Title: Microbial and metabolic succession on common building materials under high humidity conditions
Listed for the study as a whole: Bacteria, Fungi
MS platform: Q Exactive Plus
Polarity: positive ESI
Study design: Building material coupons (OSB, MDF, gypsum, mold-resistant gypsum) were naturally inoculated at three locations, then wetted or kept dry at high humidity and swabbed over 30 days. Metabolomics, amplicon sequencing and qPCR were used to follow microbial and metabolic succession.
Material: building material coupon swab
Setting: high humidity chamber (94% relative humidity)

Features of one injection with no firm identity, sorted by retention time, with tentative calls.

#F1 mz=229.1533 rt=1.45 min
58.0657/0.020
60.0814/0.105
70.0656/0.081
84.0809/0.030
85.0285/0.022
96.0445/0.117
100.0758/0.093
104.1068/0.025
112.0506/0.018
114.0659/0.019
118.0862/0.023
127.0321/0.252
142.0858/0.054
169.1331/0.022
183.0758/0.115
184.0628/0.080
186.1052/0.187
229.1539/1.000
Best ion formula, uncertain: C11H21N2O3+. This scan alone may not settle the call.

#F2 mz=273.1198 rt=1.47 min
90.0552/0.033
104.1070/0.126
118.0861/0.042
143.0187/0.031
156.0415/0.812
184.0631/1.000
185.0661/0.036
Best ion formula, uncertain: C10H22KN2O4+. This ion alone may not settle the call. Much of the strong signal is not assigned to this ion.

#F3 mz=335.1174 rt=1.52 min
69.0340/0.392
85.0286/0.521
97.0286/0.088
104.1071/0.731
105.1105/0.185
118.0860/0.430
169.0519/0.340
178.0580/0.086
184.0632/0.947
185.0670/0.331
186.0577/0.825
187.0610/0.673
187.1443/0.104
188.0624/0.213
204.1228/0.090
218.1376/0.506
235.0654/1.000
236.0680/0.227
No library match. Formula: undetermined. Fragments with one fitting formula: 118.0860 C5H12NO2+, 104.1071 C5H14NO+, 97.0286 C5H5O2+, 85.0286 C4H5O2+, 69.0340 C4H5O+.

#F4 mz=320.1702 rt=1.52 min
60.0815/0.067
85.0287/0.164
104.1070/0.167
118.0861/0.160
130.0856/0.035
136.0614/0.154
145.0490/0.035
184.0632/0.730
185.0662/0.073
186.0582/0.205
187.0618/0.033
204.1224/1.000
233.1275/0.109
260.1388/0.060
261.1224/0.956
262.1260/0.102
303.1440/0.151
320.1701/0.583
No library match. Formula candidates: C15H22N5O3+ 0.88. If right, neutral C15H21N5O3, [M+H]+. If C15H22N5O3+: fragments: 303.1440 C15H19N4O3+, 261.1224 C14H17N2O3+, 260.1388 C14H18N3O2+, 233.1275 C13H17N2O2+, 136.0614 C5H6N5+, 118.0861 C5H12NO2+, 104.1070 C5H14NO+, 85.0287 C4H5O2+, 60.0815 C3H10N+. Precursor loses NH3 to 303.1440.

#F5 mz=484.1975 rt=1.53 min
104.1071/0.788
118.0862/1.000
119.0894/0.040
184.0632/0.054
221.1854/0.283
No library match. Formula: undetermined. Fragments with one fitting formula: 118.0862 C5H12NO2+, 104.1071 C5H14NO+.

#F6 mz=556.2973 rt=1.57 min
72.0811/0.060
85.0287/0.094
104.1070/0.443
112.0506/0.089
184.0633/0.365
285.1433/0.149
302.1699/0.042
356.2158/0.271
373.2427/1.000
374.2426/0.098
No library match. Formula: undetermined. Fragments with one fitting formula: 112.0506 C4H6N3O+, 104.1070 C5H14NO+, 85.0287 C4H5O2+, 72.0811 C4H10N+.

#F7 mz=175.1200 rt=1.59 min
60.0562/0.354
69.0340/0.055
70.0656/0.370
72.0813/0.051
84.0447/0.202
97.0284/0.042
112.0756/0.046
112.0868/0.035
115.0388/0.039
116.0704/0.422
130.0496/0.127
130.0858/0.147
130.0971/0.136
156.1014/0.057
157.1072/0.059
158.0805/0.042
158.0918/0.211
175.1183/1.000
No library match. Formula: undetermined. Fragments with one fitting formula: 158.0918 C6H12N3O2+, 130.0971 C5H12N3O+, 116.0704 C5H10NO2+, 112.0868 C5H10N3+, 84.0447 C4H6NO+, 72.0813 C4H10N+, 70.0656 C4H8N+.

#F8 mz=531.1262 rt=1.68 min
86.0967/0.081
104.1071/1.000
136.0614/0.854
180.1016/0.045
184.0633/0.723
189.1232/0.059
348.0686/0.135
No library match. Formula: undetermined. Fragments with one fitting formula: 136.0614 C5H6N5+, 104.1071 C5H14NO+, 86.0967 C5H12N+.

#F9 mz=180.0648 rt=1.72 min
61.0291/0.057 [C2H5O2+ (loss of C7H5NO)]
69.0340/0.845 [C4H5O+ (loss of C5H5NO2)]
83.0495/0.231 [C5H7O+ (loss of C4H3NO2)]
85.0287/0.160 [C4H5O2+ (loss of C5H5NO)]
87.0443/0.072 [C4H7O2+ (loss of C5H3NO)]
99.0442/0.122 [C5H7O2+ (loss of C4H3NO)]
104.1070/0.076
111.0439/0.136 [C6H7O2+ (loss of C3H3NO)]
113.9635/0.060
119.0490/0.195 [C8H7O+ (loss of CH3NO2)]
123.0439/0.309 [C7H7O2+ (loss of C2H3NO)]
129.0543/0.100
136.0753/1.000 [C8H10NO+ (loss of CO2)]
146.0807/0.110
147.0437/0.219
147.0646/0.102
164.0913/0.330
165.0542/0.467
Best ion formula, uncertain: C9H10NO3+. This scan alone may not settle the call.
Ranked candidates for C9H9NO3 [M+H]+: O=C(O)CCC(=O)c1cccnc1: 0.08; Adrenochrome, CN1CC(O)C2=CC(=O)C(=O)C=C21: 0.05; not listed: 0.87

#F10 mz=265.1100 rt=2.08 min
86.0967/0.108 [C5H12N+ (loss of C7H5N3OS)]
86.8972/0.049
90.9469/0.045
98.9841/0.285
114.0913/0.102 [C6H12NO+ (loss of C6H5N3S)]
120.0808/0.207 [C8H10N+ (loss of C4H7N3OS)]
122.0710/1.000 [C6H8N3+ (loss of C6H9NOS)]
131.0692/0.052
132.1015/0.074
144.0475/0.288 [C6H10NOS+ (loss of C6H7N3)]
148.8167/0.055
150.0556/0.053
165.1947/0.047
173.0204/0.272
188.1033/0.054
212.0849/0.051 [C9H14N3OS+ (loss of C3H3N)]
237.2125/0.050
Best ion formula, uncertain: C12H17N4OS+. Likely class: Diazines.

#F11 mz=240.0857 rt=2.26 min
56.0501/0.392 [C3H6N+ (loss of C8H8O5)]
59.0499/0.711 [C3H7O+ (loss of C8H7NO4)]
89.0600/0.291 [C4H9O2+ (loss of C7H5NO3)]
102.0555/0.117 [C4H8NO2+ (loss of C7H6O3)]
103.0754/0.326 [C5H11O2+ (loss of C6H3NO3)]
105.0337/1.000 [C7H5O+ (loss of C4H9NO4)]
114.0916/0.154
133.0864/0.083
149.0230/0.244 [C8H5O3+ (loss of C3H9NO2)]
163.0745/0.988 [C10H11O2+ (loss of CH3NO3)]
164.0785/0.082
170.9131/0.131
177.0545/0.386 [C10H9O3+ (loss of CH5NO2)]
188.9243/0.129
193.9295/0.538
194.0806/0.456 [C10H12NO3+ (loss of CH2O2)]
211.9404/0.125
240.0869/0.315 [C11H14NO5+ precursor]
C11H14NO5+; most likely C11H13NO5 as [M+H]+. No structure assigned.
Ranked candidates for C11H13NO5 [M+H]+: NC(CCOc1ccc(C(=O)O)cc1)C(=O)O (in silico): 0.08; 2-amino-4-(1,3-benzodioxol-5-yloxy)butanoic acid, NC(CCOc1ccc2c(c1)OCO2)C(=O)O: 0.03; not listed: 0.89

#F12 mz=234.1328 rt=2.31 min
56.0501/0.157 [C3H6N+ (loss of C7H14O5)]
69.0703/0.338 [C5H9+ (loss of C5H11NO5)]
74.0604/0.331 [C3H8NO+ (loss of C7H12O4)]
85.0289/0.098 [C4H5O2+ (loss of C6H15NO3)]
98.9844/0.134
101.0599/0.139 [C5H9O2+ (loss of C5H11NO3)]
102.0553/0.606 [C4H8NO2+ (loss of C6H12O3)]
111.0443/0.382 [C6H7O2+ (loss of C4H13NO3)]
115.0754/0.401 [C6H11O2+ (loss of C4H9NO3)]
118.0861/0.134 [C5H12NO2+ (loss of C5H8O3)]
155.0698/0.470 [C8H11O3+ (loss of C2H9NO2)]
170.9141/0.350
173.0804/0.824 [C8H13O4+ (loss of C2H7NO)]
188.1279/0.113 [C9H18NO3+ (loss of CH2O2)]
188.9242/0.108
193.9299/0.719
211.9401/0.160
217.1064/1.000 [C10H17O5+ (loss of NH3)]
C10H20NO5+; most likely C10H19NO5 as [M+H]+. No structure assigned.
Ranked candidates: Lactone G (AA-DEG), O=C1CCCCC(=O)OCCOCCO1 as [M+NH4]+: 0.10; CC(O)C(NC(=O)CCCCCO)C(=O)O as [M+H]+ (in silico): 0.09; 1,4,7,10,13-pentaoxacyclopentadec-14-yne, C1#COCCOCCOCCOCCO1 as [M+NH4]+: 0.05; O=C(CCCCCO)NC(CCO)C(=O)O as [M+H]+ (in silico): 0.04; not listed: 0.72

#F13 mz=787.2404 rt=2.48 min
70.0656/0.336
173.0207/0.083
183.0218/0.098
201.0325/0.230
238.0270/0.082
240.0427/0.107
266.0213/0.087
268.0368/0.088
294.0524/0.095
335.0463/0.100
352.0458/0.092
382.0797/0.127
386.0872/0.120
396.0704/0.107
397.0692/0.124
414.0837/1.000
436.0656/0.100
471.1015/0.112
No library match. Formula: undetermined. Fragments with one fitting formula: 70.0656 C4H8N+.

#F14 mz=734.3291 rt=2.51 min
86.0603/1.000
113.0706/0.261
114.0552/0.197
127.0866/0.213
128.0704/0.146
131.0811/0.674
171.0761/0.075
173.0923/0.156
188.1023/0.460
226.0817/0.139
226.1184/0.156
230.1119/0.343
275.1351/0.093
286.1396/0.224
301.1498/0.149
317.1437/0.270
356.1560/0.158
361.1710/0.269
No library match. Formula: undetermined. Fragments with one fitting formula: 173.0923 C7H13N2O3+, 171.0761 C7H11N2O3+, 131.0811 C5H11N2O2+, 128.0704 C6H10NO2+, 127.0866 C6H11N2O+, 114.0552 C5H8NO2+, 113.0706 C5H9N2O+, 86.0603 C4H8NO+.

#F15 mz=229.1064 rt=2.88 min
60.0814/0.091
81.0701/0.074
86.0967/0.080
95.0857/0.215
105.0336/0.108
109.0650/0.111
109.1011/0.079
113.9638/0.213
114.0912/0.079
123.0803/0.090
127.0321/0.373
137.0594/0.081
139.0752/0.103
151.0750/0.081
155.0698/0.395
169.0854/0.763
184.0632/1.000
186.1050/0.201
C11H17O5+; most likely C11H16O5 as [M+H]+. No structure assigned.

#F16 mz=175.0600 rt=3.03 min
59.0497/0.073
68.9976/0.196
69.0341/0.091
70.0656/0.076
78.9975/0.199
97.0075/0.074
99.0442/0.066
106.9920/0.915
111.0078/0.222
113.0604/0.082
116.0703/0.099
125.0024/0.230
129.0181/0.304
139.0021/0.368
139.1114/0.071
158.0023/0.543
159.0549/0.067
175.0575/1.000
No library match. Formula: undetermined. Precursor loses C2H6O to 129.0181. Fragments with one fitting formula: 99.0442 C5H7O2+, 70.0656 C4H8N+, 69.0341 C4H5O+, 59.0497 C3H7O+.

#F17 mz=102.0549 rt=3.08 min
56.0499/0.114 [C3H6N+ (loss of CH2O2)]
56.0581/0.046
56.9654/0.213
57.0342/0.172 [C3H5O+ (loss of CH3NO)]
57.0705/0.033
58.0657/0.114 [C3H8N+ (loss of CO2)]
60.0451/0.082 [C2H6NO+ (loss of C2H2O)]
72.0812/0.033
74.0605/0.215 [C3H8NO+ (loss of CO)]
74.0969/0.229
79.0183/0.060
84.0447/0.182 [C4H6NO+ (loss of H2O)]
84.0526/0.038
84.9600/0.302
85.0287/1.000 [C4H5O2+ (loss of NH3)]
88.0234/0.036
102.0551/0.148 [C4H8NO2+ precursor]
C4H8NO2+; most likely C4H7NO2 as [M+H]+. No structure assigned.

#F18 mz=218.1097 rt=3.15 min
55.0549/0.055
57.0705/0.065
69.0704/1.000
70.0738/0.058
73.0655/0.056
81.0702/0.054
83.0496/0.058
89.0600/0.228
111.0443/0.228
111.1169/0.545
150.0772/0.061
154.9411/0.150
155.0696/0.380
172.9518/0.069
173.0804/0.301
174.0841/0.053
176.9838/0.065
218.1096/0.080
C10H17O5+; most likely C10H16O5 as [M+H]+. No structure assigned. What was isolated is the M+1 isotope of that ion.

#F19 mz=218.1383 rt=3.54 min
55.0550/0.058 [C4H7+ (loss of C6H13NO4)]
69.0704/1.000 [C5H9+ (loss of C5H11NO4)]
73.0652/0.051 [C4H9O+ (loss of C6H11NO3)]
83.0496/0.069 [C5H7O+ (loss of C5H13NO3)]
89.0600/0.186 [C4H9O2+ (loss of C6H11NO2)]
101.0598/0.056 [C5H9O2+ (loss of C5H11NO2)]
111.0443/0.168 [C6H7O2+ (loss of C4H13NO2)]
111.1168/0.631 [C8H15+ (loss of C2H5NO4)]
112.1204/0.062
150.0773/0.126
154.9417/0.048
155.0699/0.350 [C8H11O3+ (loss of C2H9NO)]
156.0730/0.044
173.0803/0.313 [C8H13O4+ (loss of C2H7N)]
174.0838/0.055
176.9845/0.124
183.1015/0.111 [C10H15O3+ (loss of H2O + NH3)]
218.1382/0.090 [C10H20NO4+ precursor]
C10H20NO4+; most likely C10H16O4 as [M+NH4]+. No structure assigned.

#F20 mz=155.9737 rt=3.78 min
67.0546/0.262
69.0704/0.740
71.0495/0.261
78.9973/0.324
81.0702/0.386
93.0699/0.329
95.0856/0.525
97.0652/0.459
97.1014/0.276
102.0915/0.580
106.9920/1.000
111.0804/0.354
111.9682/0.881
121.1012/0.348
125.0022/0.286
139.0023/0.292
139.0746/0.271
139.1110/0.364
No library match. Formula: undetermined.

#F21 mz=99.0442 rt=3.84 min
56.9654/0.260
69.0340/1.000 [C4H5O+ (loss of CH2O)]
71.0496/0.188 [C4H7O+ (loss of CO)]
78.9974/0.068
79.0181/0.101
79.0545/0.073
81.0338/0.066 [C5H5O+ (loss of H2O)]
81.0703/0.202
83.0130/0.042 [C4H3O2+ (loss of CH4)]
88.0235/0.087
99.0442/0.344 [C5H7O2+ precursor]
Best ion formula, uncertain: C5H7O2+. Possibly formed in the source.

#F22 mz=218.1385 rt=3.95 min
55.0549/0.070 [C4H7+ (loss of C6H13NO4)]
69.0704/1.000 [C5H9+ (loss of C5H11NO4)]
70.0736/0.147
83.0498/0.109 [C5H7O+ (loss of C5H13NO3)]
83.0858/0.065 [C6H11+ (loss of C4H9NO4)]
89.0600/0.202 [C4H9O2+ (loss of C6H11NO2)]
101.0600/0.066 [C5H9O2+ (loss of C5H11NO2)]
111.0438/0.254 [C6H7O2+ (loss of C4H13NO2)]
111.1168/0.653 [C8H15+ (loss of C2H5NO4)]
150.0769/0.440 [C5H12NO4+ (loss of C5H8)]
154.9419/0.061
155.0697/0.433 [C8H11O3+ (loss of C2H9NO)]
156.0739/0.067
173.0807/0.336 [C8H13O4+ (loss of C2H7N)]
174.0840/0.115
183.1019/0.137 [C10H15O3+ (loss of H2O + NH3)]
191.0581/0.123
218.1409/0.170 [C10H20NO4+ precursor]
Best ion formula, uncertain: C10H20NO4+.

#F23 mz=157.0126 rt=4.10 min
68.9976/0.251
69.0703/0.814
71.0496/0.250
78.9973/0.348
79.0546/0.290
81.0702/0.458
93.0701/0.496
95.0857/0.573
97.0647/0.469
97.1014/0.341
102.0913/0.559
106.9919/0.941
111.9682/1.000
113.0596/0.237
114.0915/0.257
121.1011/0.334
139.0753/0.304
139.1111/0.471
Best ion formula, uncertain: C6H5O5+. Possibly formed in the source. Much of the strong signal is not assigned to this ion.

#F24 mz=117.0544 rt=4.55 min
57.0340/0.175 [C3H5O+ (loss of C2H4O2)]
58.0657/0.293
59.0498/0.367 [C3H7O+ (loss of C2H2O2)]
69.0340/1.000 [C4H5O+ (loss of CH4O2)]
71.0133/0.080 [C3H3O2+ (loss of C2H6O)]
71.0497/0.312 [C4H7O+ (loss of CH2O2)]
71.0692/0.114
72.0449/0.136
72.0812/0.335
73.0288/0.208 [C3H5O2+ (loss of C2H4O)]
73.0652/0.131 [C4H9O+ (loss of CO2)]
75.0266/0.321
88.0760/0.067
89.0600/0.170 [C4H9O2+ (loss of CO)]
89.0792/0.282
93.0368/0.128
99.0442/0.290 [C5H7O2+ (loss of H2O)]
117.0548/0.161 [C5H9O3+ precursor]
C5H9O3+; most likely C5H8O3 as [M+H]+. No structure assigned.

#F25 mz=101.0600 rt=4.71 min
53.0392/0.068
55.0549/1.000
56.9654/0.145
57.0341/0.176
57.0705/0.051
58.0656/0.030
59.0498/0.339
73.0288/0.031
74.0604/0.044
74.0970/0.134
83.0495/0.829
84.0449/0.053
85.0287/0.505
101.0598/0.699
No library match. Formula: undetermined. Precursor loses H2O to 83.0495, C2H2O to 59.0498, CH2O2 to 55.0549. Fragments with one fitting formula: 85.0287 C4H5O2+, 83.0495 C5H7O+, 59.0498 C3H7O+, 57.0705 C4H9+, 57.0341 C3H5O+, 55.0549 C4H7+, 53.0392 C4H5+.
